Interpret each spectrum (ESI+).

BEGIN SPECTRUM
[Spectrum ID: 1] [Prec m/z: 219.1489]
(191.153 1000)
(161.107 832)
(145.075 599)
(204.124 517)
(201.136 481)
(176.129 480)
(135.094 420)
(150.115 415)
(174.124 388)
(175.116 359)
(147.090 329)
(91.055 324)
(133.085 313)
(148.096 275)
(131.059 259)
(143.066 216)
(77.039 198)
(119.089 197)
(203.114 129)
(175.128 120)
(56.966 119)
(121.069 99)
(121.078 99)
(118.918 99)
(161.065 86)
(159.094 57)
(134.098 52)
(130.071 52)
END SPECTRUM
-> By mass alone: 161.107 C10H13N2+, 91.055 C7H7+, 77.039 C6H5+. Often a marker: 91.055 (benzyl or tropylium); isomers are possible. Elutes at 4.2 min.

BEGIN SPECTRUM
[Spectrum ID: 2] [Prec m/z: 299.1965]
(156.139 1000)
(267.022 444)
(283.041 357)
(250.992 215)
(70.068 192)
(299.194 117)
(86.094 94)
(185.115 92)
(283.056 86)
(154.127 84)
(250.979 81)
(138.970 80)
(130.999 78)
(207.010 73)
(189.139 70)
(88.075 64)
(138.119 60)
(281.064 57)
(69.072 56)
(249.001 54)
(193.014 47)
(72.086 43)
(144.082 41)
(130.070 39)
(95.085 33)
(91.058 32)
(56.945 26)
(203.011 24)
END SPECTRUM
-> Ion formula probably C15H27N2O4+. Some main peaks are unassigned, so the spectrum may be mixed. Elutes at 4.2 min.

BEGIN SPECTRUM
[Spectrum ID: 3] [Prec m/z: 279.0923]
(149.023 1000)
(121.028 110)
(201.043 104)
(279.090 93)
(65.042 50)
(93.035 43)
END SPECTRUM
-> Candidate ion formulas, none certain: C10H20N2O3PS+ 0.11. Elutes at 4.2 min.

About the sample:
Source given for the study: vinegar
Acquired on: Agilent 5977B,  TripleTOF5600
Material: commercial vinegar
Data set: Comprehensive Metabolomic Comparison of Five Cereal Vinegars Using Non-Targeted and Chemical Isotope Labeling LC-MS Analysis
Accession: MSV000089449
